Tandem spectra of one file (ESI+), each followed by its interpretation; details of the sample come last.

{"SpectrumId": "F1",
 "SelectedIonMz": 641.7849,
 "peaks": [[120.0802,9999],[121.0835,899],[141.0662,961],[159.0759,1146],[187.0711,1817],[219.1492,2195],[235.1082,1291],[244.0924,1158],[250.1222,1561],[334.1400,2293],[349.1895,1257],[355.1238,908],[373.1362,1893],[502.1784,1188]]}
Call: Low-mass fragments fit 159.0759 C6H11N2O3+. Retention time: 3.0 min.

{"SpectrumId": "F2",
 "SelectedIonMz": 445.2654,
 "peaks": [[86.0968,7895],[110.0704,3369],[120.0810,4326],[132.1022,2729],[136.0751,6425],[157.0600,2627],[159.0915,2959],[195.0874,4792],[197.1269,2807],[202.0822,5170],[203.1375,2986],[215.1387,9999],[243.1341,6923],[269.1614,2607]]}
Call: Likely formula C20H36N4O7 ([M+H]+, ion C20H37N4O7+). Retention time: 3.0 min.
Peak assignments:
- 86.0968 C5H12N+
- 110.0704 C5H8N3+
- 132.1022 C6H14NO2+
- 136.0751 C8H10NO+
- 157.0600 C6H9N2O3+
- 159.0915 C10H11N2+
- 195.0874 C8H11N4O2+
- 202.0822 C7H12N3O4+
- 215.1387 C10H19N2O3+
- 243.1341 C11H19N2O4+
- 269.1614 C14H23NO4+•

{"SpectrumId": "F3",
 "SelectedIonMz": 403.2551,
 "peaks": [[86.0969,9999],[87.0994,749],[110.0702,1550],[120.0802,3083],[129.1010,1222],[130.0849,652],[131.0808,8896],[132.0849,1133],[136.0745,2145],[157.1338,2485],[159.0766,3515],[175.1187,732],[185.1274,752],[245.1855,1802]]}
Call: Likely formula C18H34N4O6 ([M+H]+, ion C18H35N4O6+). Retention time: 3.0 min.
Peak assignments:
- 86.0969 C5H12N+
- 110.0702 C5H8N3+
- 131.0808 C5H11N2O2+
- 157.1338 C8H17N2O+
- 159.0766 C6H11N2O3+
- 175.1187 C6H15N4O2+
- 185.1274 C9H17N2O2+
- 245.1855 C12H25N2O3+ (C6H10N2O3 lost)

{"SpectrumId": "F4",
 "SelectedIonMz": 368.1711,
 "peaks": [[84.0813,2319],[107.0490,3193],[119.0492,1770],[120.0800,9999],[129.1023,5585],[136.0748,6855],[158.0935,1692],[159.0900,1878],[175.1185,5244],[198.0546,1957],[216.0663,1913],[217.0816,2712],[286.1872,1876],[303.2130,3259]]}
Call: Low-mass fragments fit 107.0490 C7H7O+. Retention time: 3.0 min.

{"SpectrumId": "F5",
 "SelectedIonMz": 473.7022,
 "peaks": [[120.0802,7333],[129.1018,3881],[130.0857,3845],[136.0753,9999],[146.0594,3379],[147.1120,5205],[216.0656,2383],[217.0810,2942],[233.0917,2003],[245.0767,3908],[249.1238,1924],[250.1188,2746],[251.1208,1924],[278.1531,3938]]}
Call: Low-mass fragments fit 147.1120 C6H15N2O2+, 136.0753 C8H10NO+, 130.0857 C6H12NO2+. Commonly read as 136.0753 (tyrosine immonium), though other structures fit. Retention time: 3.1 min.

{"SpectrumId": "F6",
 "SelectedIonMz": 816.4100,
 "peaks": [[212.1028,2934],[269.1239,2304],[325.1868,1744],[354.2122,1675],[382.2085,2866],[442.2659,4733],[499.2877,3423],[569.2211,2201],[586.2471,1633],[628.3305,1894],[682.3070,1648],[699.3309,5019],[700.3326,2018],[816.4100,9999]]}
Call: No confident match or formula. Retention time: 3.1 min.

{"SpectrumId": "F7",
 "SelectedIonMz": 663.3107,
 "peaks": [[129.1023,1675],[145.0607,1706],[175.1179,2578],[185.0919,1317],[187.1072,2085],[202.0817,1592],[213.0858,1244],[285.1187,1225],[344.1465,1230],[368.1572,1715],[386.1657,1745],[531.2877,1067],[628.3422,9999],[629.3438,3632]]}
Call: Low-mass fragments fit 145.0607 C5H9N2O3+. Retention time: 3.1 min.

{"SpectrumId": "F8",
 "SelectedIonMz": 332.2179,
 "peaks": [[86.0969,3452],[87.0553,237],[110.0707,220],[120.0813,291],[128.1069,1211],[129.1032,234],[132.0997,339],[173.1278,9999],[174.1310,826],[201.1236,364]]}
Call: [M+H]+ of C15H29N3O5; a weak lead is Ser-Ile-Leu, CCC(C)C(NC(=O)C(N)CO)C(=O)NC(CC(C)C)C(=O)O or something close to it. Class: Carboxylic acids and derivatives. Retention time: 3.1 min.
Peak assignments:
- 86.0969 C5H12N+
- 128.1069 C7H14NO+
- 173.1278 C8H17N2O2+ (C7H13NO3 lost)
Possible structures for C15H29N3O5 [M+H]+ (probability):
- Ser-Ile-Ile, CCC(C)C(NC(=O)C(NC(=O)C(N)CO)C(C)CC)C(=O)O, p=16%
- Ser-Ile-Leu, CCC(C)C(NC(=O)C(N)CO)C(=O)NC(CC(C)C)C(=O)O, p=10%
- Ser-Leu-Leu, CC(C)CC(NC(=O)C(CC(C)C)NC(=O)C(N)CO)C(=O)O, p=4%
- Ser-Leu-Ile, CCC(C)C(NC(=O)C(CC(C)C)NC(=O)C(N)CO)C(=O)O, p=4%
- not listed, p=66%

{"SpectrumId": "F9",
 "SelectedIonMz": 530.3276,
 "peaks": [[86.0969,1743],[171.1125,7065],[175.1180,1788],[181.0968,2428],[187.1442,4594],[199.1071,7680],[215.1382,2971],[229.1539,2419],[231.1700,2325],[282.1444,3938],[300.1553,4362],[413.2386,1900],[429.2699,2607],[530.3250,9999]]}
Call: Low-mass fragments fit 171.1125 C8H15N2O2+. Retention time: 3.1 min.

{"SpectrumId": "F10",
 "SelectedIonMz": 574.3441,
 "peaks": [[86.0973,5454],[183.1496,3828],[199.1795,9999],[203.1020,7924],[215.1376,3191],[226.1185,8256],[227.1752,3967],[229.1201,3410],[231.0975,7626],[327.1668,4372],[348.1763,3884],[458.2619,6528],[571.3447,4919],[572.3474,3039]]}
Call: Tentative composition C26H48N5O9+. Retention time: 3.1 min.
Peak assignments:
- 183.1496 C10H19N2O+
- 199.1795 C11H23N2O+
- 203.1020 C8H15N2O4+
- 226.1185 C10H16N3O3+
- 227.1752 C12H23N2O2+
- 229.1201 C13H15N3O+•
- 231.0975 C9H15N2O5+
- 348.1763 C14H26N3O7+
- 458.2619 C22H38N2O8+•

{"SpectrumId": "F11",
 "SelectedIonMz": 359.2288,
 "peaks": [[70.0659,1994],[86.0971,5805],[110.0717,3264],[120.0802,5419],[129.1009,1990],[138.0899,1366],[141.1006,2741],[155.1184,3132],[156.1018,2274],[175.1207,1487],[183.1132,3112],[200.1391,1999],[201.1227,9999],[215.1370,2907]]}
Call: [M+H]+ of C16H30N4O5; a weak lead is Asn-Ile-Leu, CCC(C)C(NC(=O)C(N)CC(N)=O)C(=O)NC(CC(C)C)C(=O)O or something close to it. Retention time: 3.1 min.
Peak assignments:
- 70.0659 C4H8N+
- 86.0971 C5H12N+
- 110.0717 C5H8N3+
- 138.0899 C6H10N4+•
- 155.1184 C8H15N2O+
- 156.1018 C8H14NO2+
- 183.1132 C9H15N2O2+ (C7H16N2O3 lost)
- 200.1391 C9H18N3O2+ (C7H13NO3 lost)
- 201.1227 C9H17N2O3+ (C7H14N2O2 lost)

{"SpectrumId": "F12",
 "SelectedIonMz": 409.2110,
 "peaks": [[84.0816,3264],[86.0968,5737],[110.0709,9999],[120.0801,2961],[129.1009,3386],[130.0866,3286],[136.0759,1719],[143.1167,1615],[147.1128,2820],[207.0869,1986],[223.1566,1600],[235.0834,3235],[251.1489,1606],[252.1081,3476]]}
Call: Low-mass fragments fit 147.1128 C6H15N2O2+, 136.0759 C8H10NO+, 110.0709 C5H8N3+, 86.0968 C5H12N+. Commonly read as 136.0759 (tyrosine immonium), 110.0709 (histidine immonium), 86.0968 (leucine or isoleucine immonium), though other structures fit. Retention time: 3.1 min.

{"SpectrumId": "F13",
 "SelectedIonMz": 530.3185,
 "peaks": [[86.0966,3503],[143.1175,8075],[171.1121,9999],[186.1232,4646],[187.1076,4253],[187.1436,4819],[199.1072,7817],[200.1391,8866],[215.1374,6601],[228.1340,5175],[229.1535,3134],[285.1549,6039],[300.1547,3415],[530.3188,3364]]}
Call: Likely formula C24H43N5O8 ([M+H]+, ion C24H44N5O8+). Class: Polypeptides. This scan alone may not settle the call. Retention time: 3.1 min.
Peak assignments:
- 86.0966 C5H12N+
- 143.1175 C7H15N2O+
- 171.1121 C8H15N2O2+
- 186.1232 C8H16N3O2+
- 187.1076 C8H15N2O3+
- 187.1436 C9H19N2O2+
- 199.1072 C9H15N2O3+
- 200.1391 C9H18N3O2+
- 228.1340 C10H18N3O3+
- 229.1535 C11H21N2O3+
- 285.1549 C12H21N4O4+
- 300.1547 C13H22N3O5+
- 530.3188 C24H44N5O8+ (precursor)

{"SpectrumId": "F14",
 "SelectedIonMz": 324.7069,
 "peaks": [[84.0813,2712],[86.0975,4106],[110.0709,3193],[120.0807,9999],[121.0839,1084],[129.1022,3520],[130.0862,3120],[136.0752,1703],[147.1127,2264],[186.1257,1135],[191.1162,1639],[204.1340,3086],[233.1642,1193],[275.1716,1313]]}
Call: Low-mass fragments fit 110.0709 C5H8N3+. Commonly read as 110.0709 (histidine immonium), though other structures fit. Retention time: 3.1 min.

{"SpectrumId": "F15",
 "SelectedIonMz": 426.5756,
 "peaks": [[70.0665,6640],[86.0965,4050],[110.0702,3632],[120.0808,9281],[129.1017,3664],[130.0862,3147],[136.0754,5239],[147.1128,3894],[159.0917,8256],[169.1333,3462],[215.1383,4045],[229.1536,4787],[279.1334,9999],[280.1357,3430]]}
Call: Low-mass fragments fit 169.1333 C9H17N2O+, 159.0917 C10H11N2+, 147.1128 C6H15N2O2+, 136.0754 C8H10NO+, 130.0862 C6H12NO2+, 86.0965 C5H12N+. Commonly read as 159.0917 (tryptophan immonium), 136.0754 (tyrosine immonium), 86.0965 (leucine or isoleucine immonium), though other structures fit. Retention time: 3.1 min.

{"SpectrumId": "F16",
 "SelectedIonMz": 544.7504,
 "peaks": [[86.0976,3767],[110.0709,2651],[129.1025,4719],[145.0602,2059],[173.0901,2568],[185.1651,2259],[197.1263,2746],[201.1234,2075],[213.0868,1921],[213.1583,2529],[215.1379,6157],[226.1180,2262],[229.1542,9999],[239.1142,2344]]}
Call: Low-mass fragments fit 145.0602 C5H9N2O3+, 110.0709 C5H8N3+. Commonly read as 110.0709 (histidine immonium), though other structures fit. Retention time: 3.1 min.

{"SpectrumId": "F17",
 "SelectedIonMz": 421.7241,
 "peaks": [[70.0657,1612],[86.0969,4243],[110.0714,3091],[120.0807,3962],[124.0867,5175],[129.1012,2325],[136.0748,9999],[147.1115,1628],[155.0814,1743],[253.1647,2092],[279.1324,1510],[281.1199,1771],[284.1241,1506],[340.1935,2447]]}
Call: Low-mass fragments fit 155.0814 C7H11N2O2+, 124.0867 C6H10N3+, 110.0714 C5H8N3+. Commonly read as 110.0714 (histidine immonium), though other structures fit. Retention time: 3.2 min.

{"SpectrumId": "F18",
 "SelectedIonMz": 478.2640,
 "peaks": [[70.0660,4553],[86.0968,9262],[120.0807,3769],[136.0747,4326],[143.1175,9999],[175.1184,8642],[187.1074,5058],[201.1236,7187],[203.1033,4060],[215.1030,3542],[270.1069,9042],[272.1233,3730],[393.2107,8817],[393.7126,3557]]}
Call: Likely formula C21H37N5O6 ([M+Na]+, ion C21H37N5NaO6+). This ion alone may not settle the call. Retention time: 3.2 min.
Peak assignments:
- 86.0968 C5H12N+
- 136.0747 C8H10NO+
- 143.1175 C7H15N2O+
- 175.1184 C6H15N4O2+
- 187.1074 C8H15N2O3+
- 203.1033 C11H16NaO2+
- 272.1233 C11H18N3O5+
- 393.2107 C17H30N4NaO5+ (C4H7NO lost)

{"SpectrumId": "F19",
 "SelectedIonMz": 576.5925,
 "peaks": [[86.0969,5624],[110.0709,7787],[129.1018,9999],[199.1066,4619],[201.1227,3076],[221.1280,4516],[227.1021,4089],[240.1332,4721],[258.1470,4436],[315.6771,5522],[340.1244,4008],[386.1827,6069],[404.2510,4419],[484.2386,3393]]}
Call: Low-mass fragments fit 110.0709 C5H8N3+, 86.0969 C5H12N+. Commonly read as 110.0709 (histidine immonium), 86.0969 (leucine or isoleucine immonium), though other structures fit. Retention time: 3.2 min.

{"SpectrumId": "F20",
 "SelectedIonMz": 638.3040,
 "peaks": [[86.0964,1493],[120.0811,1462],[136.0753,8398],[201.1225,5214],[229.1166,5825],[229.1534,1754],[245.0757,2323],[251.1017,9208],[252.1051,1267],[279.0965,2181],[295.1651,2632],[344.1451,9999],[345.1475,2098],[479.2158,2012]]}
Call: Tentative composition C29H44N5O11+. Retention time: 3.2 min.
Peak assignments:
- 86.0964 C5H12N+
- 136.0753 C8H10NO+
- 201.1225 C9H17N2O3+
- 229.1166 C8H15N5O3+•
- 229.1534 C11H21N2O3+
- 245.0757 C9H13N2O6+
- 251.1017 C12H15N2O4+
- 279.0965 C13H15N2O5+
- 295.1651 C15H23N2O4+
- 344.1451 C14H22N3O7+
- 479.2158 C27H31N2O6+ (C2H13N3O5 lost)
Possible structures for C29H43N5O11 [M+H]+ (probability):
- CC(C)CC(NC(=O)C(NC(=O)C(N)CCC(=O)O)C(C)C)C(=O)NC(Cc1ccc(O)cc1)C(=O)NC(CC(=O)O)C(=O)O, p=15%
- not listed, p=85%

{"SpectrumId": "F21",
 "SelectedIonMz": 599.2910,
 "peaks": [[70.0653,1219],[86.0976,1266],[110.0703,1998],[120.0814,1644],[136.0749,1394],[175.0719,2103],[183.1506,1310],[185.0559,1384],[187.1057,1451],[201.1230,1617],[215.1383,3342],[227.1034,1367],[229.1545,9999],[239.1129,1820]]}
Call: Low-mass fragments fit 70.0653 C4H8N+. Retention time: 3.2 min.

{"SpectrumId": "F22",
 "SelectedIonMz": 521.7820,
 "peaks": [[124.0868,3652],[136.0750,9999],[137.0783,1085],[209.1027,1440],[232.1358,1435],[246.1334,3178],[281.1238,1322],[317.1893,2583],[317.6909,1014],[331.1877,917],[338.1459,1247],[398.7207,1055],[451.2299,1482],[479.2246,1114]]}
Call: Low-mass fragments fit 136.0750 C8H10NO+, 124.0868 C6H10N3+. Commonly read as 136.0750 (tyrosine immonium), though other structures fit. Retention time: 3.2 min.

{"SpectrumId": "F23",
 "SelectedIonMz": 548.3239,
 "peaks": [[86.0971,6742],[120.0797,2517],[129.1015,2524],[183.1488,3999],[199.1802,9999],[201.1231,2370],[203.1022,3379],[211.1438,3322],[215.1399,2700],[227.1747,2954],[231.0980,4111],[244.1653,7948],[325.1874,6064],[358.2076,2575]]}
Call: Tentative composition C27H50NO8S+. The call may need more than this one scan. Much of the strong signal is not assigned to this ion. Retention time: 3.2 min.

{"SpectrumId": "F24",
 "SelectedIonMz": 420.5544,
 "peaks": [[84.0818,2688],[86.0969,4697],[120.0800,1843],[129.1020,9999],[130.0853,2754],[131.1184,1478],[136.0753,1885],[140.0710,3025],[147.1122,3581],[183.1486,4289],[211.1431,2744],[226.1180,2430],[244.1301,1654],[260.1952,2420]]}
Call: Low-mass fragments fit 147.1122 C6H15N2O2+, 136.0753 C8H10NO+, 86.0969 C5H12N+. Commonly read as 136.0753 (tyrosine immonium), 86.0969 (leucine or isoleucine immonium), though other structures fit. Retention time: 3.2 min.

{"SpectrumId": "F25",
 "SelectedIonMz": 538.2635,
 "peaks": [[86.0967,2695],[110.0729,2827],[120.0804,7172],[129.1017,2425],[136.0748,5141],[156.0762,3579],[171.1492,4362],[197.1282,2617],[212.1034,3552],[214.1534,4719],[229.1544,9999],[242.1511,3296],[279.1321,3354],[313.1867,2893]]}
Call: Low-mass fragments fit 171.1492 C9H19N2O+, 156.0762 C6H10N3O2+, 86.0967 C5H12N+. Commonly read as 86.0967 (leucine or isoleucine immonium), though other structures fit. Retention time: 3.2 min.

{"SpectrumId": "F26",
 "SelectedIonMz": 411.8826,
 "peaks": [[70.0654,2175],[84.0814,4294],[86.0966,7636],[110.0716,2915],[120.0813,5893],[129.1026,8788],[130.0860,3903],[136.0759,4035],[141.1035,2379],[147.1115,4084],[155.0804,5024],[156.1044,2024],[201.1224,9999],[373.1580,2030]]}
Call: Low-mass fragments fit 136.0759 C8H10NO+, 130.0860 C6H12NO2+, 86.0966 C5H12N+, 70.0654 C4H8N+. Commonly read as 136.0759 (tyrosine immonium), 86.0966 (leucine or isoleucine immonium), 70.0654 (proline immonium), though other structures fit. Retention time: 3.3 min.

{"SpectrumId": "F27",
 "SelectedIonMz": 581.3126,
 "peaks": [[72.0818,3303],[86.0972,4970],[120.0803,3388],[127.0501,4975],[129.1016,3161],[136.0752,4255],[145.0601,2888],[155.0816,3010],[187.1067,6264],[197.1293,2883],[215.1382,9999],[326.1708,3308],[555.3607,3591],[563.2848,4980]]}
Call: Low-mass fragments fit 155.0816 C7H11N2O2+, 145.0601 C5H9N2O3+, 136.0752 C8H10NO+, 127.0501 C5H7N2O2+. Commonly read as 136.0752 (tyrosine immonium), though other structures fit. Retention time: 3.3 min.

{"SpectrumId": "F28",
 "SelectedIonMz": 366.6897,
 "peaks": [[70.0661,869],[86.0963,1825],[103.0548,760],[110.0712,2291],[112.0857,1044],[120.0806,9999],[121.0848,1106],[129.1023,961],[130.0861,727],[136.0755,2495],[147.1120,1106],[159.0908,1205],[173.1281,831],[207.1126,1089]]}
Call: Low-mass fragments fit 159.0908 C10H11N2+, 147.1120 C6H15N2O2+, 136.0755 C8H10NO+, 130.0861 C6H12NO2+, 110.0712 C5H8N3+, 86.0963 C5H12N+. Commonly read as 136.0755 (tyrosine immonium), 110.0712 (histidine immonium), 86.0963 (leucine or isoleucine immonium), though other structures fit. Retention time: 3.3 min.

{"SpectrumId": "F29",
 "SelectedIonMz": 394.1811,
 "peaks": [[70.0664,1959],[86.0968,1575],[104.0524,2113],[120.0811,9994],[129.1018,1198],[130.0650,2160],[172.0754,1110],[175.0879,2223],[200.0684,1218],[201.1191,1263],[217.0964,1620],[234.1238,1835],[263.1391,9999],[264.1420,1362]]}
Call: Likely formula C19H27N3O4S ([M+H]+, ion C19H28N3O4S+). Retention time: 3.3 min.
Peak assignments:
- 86.0968 C5H12N+
- 104.0524 C4H10NS+
- 130.0650 C9H8N+
- 172.0754 C11H10NO+
- 217.0964 C12H13N2O2+ (C7H15NO2S lost)
- 234.1238 C12H16N3O2+ (C7H12O2S lost)
- 263.1391 C14H19N2O3+ (C5H9NOS lost)
Possible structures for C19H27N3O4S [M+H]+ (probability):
- Met-Pro-Phe, CSCCC(N)C(=O)N1CCCC1C(=O)NC(Cc1ccccc1)C(=O)O, p=47%
- Met-Phe-Pro, CSCCC(N)C(=O)NC(Cc1ccccc1)C(=O)N1CCCC1C(=O)O, p=4%
- not listed, p=49%

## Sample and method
Sample origin: Mus musculus
Acquired on: impact
Method: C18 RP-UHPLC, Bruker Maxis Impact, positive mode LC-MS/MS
